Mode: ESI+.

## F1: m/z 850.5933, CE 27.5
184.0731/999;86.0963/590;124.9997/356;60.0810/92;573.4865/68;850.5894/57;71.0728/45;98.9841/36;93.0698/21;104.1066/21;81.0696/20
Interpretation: A weak lead: PC 40:6;O, C48H84NO9P, [M+H]+. Confidence 0.68.
Peaks:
- 60.0810 = C3H10N+
- 86.0963 = C5H12N+
- 124.9997 = C2H6O4P+
- 184.0731 = C5H15NO4P+
- 573.4865 = C37H65O4+
- 850.5894 = C48H85NO9P+ precursor

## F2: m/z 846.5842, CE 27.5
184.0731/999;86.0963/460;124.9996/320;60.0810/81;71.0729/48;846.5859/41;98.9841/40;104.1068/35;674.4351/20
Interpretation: Tentatively CCCCCCCCCCCCCCCCC(=O)OC(COC(=O)CCCCCCC1C(O)CC(=O)C1C=CC(O)CCCCC)COP(=O)([O-])OCC[N+](C)(C)C or a related isomer (C45H84NO11P, [M+H]+). Confidence 0.51.
Peaks:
- 60.0810 = C3H10N+
- 86.0963 = C5H12N+
- 98.9841 = H4O4P+
- 124.9996 = C2H6O4P+
- 184.0731 = C5H15NO4P+
- 846.5859 = C45H85NO11P+ precursor

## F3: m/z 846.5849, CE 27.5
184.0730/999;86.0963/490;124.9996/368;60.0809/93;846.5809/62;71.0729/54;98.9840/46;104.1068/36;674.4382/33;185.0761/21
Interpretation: Tentatively CCCCCCCCCCCCCCCCC(=O)OC(COC(=O)CCCCCCC1C(O)CC(=O)C1C=CC(O)CCCCC)COP(=O)([O-])OCC[N+](C)(C)C or a related isomer (C45H84NO11P, [M+H]+). Class: Glycerophospholipids. Confidence 0.51.
Peaks:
- 60.0809 = C3H10N+
- 86.0963 = C5H12N+
- 98.9840 = H4O4P+
- 124.9996 = C2H6O4P+
- 184.0730 = C5H15NO4P+
- 846.5809 = C45H85NO11P+ precursor

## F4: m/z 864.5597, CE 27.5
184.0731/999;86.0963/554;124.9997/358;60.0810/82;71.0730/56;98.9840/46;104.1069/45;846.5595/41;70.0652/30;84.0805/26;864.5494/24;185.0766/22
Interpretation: Low-mass fragments fit 86.0963 C5H12N+, 60.0810 C3H10N+. No formula scored well. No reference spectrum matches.

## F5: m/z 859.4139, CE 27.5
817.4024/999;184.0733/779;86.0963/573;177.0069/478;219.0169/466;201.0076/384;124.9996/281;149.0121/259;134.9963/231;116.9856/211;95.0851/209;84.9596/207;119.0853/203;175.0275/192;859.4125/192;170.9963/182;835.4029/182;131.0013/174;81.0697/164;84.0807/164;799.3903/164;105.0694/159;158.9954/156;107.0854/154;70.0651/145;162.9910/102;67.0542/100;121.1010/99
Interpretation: Losses from the precursor: C2H2O to 817.4024, C2H4O2 to 799.3903. Low-mass fragments fit 121.1010 C9H13+, 119.0853 C9H11+, 107.0854 C8H11+, 105.0694 C8H9+, 95.0851 C7H11+, 86.0963 C5H12N+, 84.0807 C5H10N+, 81.0697 C6H9+, 70.0651 C4H8N+, 67.0542 C5H7+. No formula scored well. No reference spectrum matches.

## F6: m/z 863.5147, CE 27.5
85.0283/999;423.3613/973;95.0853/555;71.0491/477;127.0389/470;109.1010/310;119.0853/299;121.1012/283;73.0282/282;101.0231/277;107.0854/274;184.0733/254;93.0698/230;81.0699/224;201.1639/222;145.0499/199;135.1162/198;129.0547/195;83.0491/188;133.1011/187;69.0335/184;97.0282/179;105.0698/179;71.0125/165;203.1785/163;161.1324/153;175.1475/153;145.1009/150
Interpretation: Low-mass fragments fit 161.1324 C12H17+, 145.1009 C11H13+, 135.1162 C10H15+, 133.1011 C10H13+, 129.0547 C6H9O3+, 127.0389 C6H7O3+, 121.1012 C9H13+, 119.0853 C9H11+, 109.1010 C8H13+, 107.0854 C8H11+, 105.0698 C8H9+, 101.0231 C4H5O3+, 97.0282 C5H5O2+, 95.0853 C7H11+, 93.0698 C7H9+, 85.0283 C4H5O2+, 83.0491 C5H7O+, 81.0699 C6H9+, 73.0282 C3H5O2+, 71.0491 C4H7O+, 71.0125 C3H3O2+, 69.0335 C4H5O+. No formula scored well. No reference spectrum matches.

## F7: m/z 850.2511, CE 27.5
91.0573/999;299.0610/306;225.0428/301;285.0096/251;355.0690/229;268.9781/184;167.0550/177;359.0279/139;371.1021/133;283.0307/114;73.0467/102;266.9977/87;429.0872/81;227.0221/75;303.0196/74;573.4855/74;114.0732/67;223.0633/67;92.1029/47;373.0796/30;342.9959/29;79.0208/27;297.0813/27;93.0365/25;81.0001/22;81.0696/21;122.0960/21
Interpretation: Reads as siloxane background ion. Confidence 0.95.

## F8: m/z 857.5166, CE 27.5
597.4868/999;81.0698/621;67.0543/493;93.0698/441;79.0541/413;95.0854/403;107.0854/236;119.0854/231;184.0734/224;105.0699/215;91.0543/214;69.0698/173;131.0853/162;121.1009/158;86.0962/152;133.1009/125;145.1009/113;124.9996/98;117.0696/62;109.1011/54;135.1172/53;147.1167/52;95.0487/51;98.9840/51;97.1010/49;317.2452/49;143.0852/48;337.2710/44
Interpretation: Low-mass fragments fit 147.1167 C11H15+, 145.1009 C11H13+, 135.1172 C10H15+, 133.1009 C10H13+, 131.0853 C10H11+, 121.1009 C9H13+, 119.0854 C9H11+, 117.0696 C9H9+, 109.1011 C8H13+, 107.0854 C8H11+, 105.0699 C8H9+, 95.0854 C7H11+, 93.0698 C7H9+, 91.0543 C7H7+, 86.0962 C5H12N+, 81.0698 C6H9+, 79.0541 C6H7+, 69.0698 C5H9+, 67.0543 C5H7+. No formula scored well. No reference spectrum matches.

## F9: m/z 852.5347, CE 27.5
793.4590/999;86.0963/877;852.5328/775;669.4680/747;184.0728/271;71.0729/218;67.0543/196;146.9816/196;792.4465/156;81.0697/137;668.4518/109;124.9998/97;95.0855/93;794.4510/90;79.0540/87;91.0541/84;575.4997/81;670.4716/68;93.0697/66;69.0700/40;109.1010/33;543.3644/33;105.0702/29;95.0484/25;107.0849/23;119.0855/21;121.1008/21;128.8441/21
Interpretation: Best ion formula, uncertain: C44H80NNaO11P+. Class: Glycerophospholipids. Confidence 0.61.
Peaks:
- 67.0543 = C5H7+
- 69.0700 = C5H9+
- 79.0540 = C6H7+
- 81.0697 = C6H9+
- 86.0963 = C5H12N+
- 91.0541 = C7H7+
- 93.0697 = C7H9+
- 95.0855 = C7H11+
- 146.9816 = C2H5NaO4P+
- 575.4997 = C35H68NaO4+
- 793.4590 = C41H71NaO11P+ loss of C3H9N
- 852.5328 = C44H80NNaO11P+ precursor

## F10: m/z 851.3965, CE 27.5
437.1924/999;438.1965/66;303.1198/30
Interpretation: Best ion formula, uncertain: C48H60NaO12+. Confidence 0.67.
Peaks:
- 437.1924 = C24H30NaO6+

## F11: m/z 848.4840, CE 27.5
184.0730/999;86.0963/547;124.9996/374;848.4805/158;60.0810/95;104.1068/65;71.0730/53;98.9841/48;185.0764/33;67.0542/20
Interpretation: Low-mass fragments fit 104.1068 C5H14NO+, 86.0963 C5H12N+, 60.0810 C3H10N+. No formula scored well. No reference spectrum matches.

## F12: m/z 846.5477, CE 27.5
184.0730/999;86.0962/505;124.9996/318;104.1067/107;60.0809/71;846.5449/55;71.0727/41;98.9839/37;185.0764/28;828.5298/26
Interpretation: A weak lead: PC 36:4;O4, C44H80NO12P, [M+H]+. Confidence 0.51.
Peaks:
- 60.0809 = C3H10N+
- 86.0962 = C5H12N+
- 104.1067 = C5H14NO+
- 124.9996 = C2H6O4P+
- 184.0730 = C5H15NO4P+
- 846.5449 = C44H81NO12P+ precursor

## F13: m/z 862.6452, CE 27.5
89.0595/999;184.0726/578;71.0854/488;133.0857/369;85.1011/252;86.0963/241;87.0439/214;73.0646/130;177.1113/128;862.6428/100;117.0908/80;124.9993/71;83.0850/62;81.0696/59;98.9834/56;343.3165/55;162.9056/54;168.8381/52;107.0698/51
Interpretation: Low-mass fragments fit 133.0857 C6H13O3+, 117.0908 C6H13O2+, 107.0698 C4H11O3+, 89.0595 C4H9O2+, 87.0439 C4H7O2+, 86.0963 C5H12N+, 85.1011 C6H13+, 83.0850 C6H11+, 81.0696 C6H9+, 73.0646 C4H9O+, 71.0854 C5H11+. No formula scored well. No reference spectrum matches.

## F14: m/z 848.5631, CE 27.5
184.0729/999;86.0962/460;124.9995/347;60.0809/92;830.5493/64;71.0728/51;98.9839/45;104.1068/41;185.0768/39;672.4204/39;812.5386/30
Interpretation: Low-mass fragments fit 86.0962 C5H12N+, 60.0809 C3H10N+. No formula scored well. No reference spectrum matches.

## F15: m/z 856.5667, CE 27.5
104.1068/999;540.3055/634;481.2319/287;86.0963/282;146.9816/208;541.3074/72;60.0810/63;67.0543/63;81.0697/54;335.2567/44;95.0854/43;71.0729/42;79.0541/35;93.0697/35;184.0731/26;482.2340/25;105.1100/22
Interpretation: Low-mass fragments fit 104.1068 C5H14NO+, 86.0963 C5H12N+, 81.0697 C6H9+, 67.0543 C5H7+, 60.0810 C3H10N+. No formula scored well. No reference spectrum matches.

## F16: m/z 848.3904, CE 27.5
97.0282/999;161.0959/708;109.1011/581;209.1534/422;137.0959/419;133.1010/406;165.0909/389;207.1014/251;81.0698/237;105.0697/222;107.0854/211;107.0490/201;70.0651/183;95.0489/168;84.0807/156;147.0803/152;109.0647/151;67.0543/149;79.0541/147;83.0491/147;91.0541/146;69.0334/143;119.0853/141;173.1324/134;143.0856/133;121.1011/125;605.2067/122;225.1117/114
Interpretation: Low-mass fragments fit 173.1324 C13H17+, 143.0856 C11H11+, 137.0959 C9H13O+, 133.1010 C10H13+, 121.1011 C9H13+, 119.0853 C9H11+, 109.1011 C8H13+, 109.0647 C7H9O+, 107.0854 C8H11+, 107.0490 C7H7O+, 105.0697 C8H9+, 97.0282 C5H5O2+, 95.0489 C6H7O+, 91.0541 C7H7+, 84.0807 C5H10N+, 83.0491 C5H7O+, 81.0698 C6H9+, 79.0541 C6H7+, 70.0651 C4H8N+, 69.0334 C4H5O+, 67.0543 C5H7+. No formula scored well. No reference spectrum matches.

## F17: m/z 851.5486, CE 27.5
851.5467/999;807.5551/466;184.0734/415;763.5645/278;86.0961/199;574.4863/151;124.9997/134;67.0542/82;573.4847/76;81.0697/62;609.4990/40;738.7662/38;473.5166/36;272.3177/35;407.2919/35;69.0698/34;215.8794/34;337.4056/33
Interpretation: Low-mass fragments fit 86.0961 C5H12N+, 81.0697 C6H9+, 69.0698 C5H9+, 67.0542 C5H7+. No formula scored well. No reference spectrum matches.

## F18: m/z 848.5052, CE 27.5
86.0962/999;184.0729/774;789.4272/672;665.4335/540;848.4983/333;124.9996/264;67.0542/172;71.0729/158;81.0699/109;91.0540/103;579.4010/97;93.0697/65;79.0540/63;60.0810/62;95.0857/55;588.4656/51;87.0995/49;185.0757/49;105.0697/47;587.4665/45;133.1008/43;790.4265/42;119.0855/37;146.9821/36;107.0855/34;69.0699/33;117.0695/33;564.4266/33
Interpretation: Low-mass fragments fit 95.0857 C7H11+, 93.0697 C7H9+, 91.0540 C7H7+, 86.0962 C5H12N+, 81.0699 C6H9+, 79.0540 C6H7+, 67.0542 C5H7+, 60.0810 C3H10N+. No formula scored well. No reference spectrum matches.

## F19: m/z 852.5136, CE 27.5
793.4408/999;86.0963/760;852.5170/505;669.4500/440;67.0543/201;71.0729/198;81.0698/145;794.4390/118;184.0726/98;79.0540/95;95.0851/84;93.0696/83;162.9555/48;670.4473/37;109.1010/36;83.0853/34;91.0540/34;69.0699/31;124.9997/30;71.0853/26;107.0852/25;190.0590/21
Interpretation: Losses from the precursor: C3H9N to 793.4408. Low-mass fragments fit 95.0851 C7H11+, 93.0696 C7H9+, 86.0963 C5H12N+, 81.0698 C6H9+, 79.0540 C6H7+, 67.0543 C5H7+. No formula scored well. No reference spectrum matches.

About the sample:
Organism listed for the study: Glycine max
MS platform: Q Exactive
Study: Reference metabolome of Glycine max, several tissues, redundant spectra removed
